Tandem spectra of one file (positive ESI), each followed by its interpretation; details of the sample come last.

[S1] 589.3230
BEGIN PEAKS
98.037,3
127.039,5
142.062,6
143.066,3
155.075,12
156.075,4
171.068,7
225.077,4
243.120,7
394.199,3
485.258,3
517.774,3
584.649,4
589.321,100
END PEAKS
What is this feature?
Small ions: 142.062 C5H8N3O2+. Retention time: 6.0 min.

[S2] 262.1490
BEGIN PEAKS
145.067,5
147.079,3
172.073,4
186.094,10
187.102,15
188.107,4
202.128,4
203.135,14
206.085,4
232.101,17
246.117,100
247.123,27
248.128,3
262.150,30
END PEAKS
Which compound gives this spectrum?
Ranked ion formulas (unconfirmed): C12H24NO3S+, score 0.60. If right, neutral C12H23NO3S, [M+H]+. Under C12H24NO3S+: fragments: 246.117 C11H20NO3S+, 232.101 C10H18NO3S+. Retention time: 6.1 min.

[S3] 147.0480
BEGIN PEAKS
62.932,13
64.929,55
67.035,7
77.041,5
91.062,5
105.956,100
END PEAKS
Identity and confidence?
Likely inorganic or metal-containing ion. Estimated probability 0.80. Retention time: 6.2 min.

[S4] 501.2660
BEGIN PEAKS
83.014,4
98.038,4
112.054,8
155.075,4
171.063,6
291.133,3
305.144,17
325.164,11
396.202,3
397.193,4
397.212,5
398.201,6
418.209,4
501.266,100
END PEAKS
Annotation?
Small ions: 83.014 C4H3O2+. Retention time: 6.2 min.

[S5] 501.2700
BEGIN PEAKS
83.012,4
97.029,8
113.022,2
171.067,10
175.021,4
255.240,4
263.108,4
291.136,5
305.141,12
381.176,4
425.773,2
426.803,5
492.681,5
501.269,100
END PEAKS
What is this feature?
Unknown. Retention time: 6.3 min.

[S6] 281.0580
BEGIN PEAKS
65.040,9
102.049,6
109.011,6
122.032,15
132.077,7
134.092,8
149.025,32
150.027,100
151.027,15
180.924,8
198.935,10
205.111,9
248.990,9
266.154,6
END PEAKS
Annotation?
Small ions: 65.040 C5H5+. Retention time: 6.6 min.

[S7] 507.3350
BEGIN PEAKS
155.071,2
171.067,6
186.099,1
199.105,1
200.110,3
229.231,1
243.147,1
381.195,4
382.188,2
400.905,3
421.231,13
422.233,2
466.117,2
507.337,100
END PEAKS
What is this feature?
Likely formula C29H46O7 ([M+H]+, ion C29H47O7+). Retention time: 6.8 min.

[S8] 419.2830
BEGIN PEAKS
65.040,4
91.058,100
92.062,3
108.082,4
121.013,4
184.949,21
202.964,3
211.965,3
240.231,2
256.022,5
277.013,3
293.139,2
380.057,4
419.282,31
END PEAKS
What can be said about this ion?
Ion formula probably C25H39O5+. A better scan would help confirm this. Some main peaks are unassigned, so the spectrum may be mixed. Retention time: 6.9 min.

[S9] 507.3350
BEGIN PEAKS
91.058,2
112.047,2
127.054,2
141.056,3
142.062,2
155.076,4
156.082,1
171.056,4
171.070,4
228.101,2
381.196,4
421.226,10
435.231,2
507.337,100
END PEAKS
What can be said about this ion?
[M+H]+ of C29H46O7; probably CCCCCCCC(=O)OC1CCC2(C)OC2C(O)C2=C(C)C(=O)OC2(OC)CC(C)=CCCC1C or a near isomer. Retention time: 6.9 min.

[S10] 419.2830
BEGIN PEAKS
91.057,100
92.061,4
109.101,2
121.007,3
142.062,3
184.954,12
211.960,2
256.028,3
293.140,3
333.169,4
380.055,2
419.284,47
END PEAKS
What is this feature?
Ion formula probably C25H39O5+. A better scan would help confirm this. Some main peaks are unassigned, so the spectrum may be mixed. Retention time: 6.9 min.

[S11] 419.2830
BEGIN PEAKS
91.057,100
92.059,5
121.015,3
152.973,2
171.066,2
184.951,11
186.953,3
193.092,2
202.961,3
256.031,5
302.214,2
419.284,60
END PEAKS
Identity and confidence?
Ion formula probably C25H39O5+. A better scan would help confirm this. Some main peaks are unassigned, so the spectrum may be mixed. Retention time: 6.9 min.

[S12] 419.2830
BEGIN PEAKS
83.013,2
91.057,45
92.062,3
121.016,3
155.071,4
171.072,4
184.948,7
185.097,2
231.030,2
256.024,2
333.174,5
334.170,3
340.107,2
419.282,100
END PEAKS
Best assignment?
Ion formula probably C25H39O5+. A better scan would help confirm this. Retention time: 6.9 min.

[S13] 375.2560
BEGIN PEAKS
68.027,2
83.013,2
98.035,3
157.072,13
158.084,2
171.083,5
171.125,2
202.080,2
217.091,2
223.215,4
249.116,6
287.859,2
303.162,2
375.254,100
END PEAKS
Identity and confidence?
Ion formula probably C23H35O4+. A better scan would help confirm this. Retention time: 7.0 min.

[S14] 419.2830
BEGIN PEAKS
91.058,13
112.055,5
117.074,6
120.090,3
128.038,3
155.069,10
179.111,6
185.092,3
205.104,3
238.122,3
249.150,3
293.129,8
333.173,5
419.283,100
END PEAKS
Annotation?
Ion formula probably C25H39O5+. A better scan would help confirm this. Retention time: 7.0 min.

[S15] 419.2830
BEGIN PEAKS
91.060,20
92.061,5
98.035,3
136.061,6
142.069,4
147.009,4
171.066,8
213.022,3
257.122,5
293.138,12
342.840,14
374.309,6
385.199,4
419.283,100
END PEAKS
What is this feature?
Ion formula probably C25H39O5+. A better scan would help confirm this. Retention time: 7.0 min.

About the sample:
Species: Bacillus velezensis
Mass spectrometer: Xevo G2 Q-Tof
Preparation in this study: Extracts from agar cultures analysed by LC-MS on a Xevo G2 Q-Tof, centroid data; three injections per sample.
Medium: LB
Treatment: monoculture (no co-culture partner)
Data set: Cocultivos B. velezensis contra patogenos B. glumae, G. graminis y R. solani
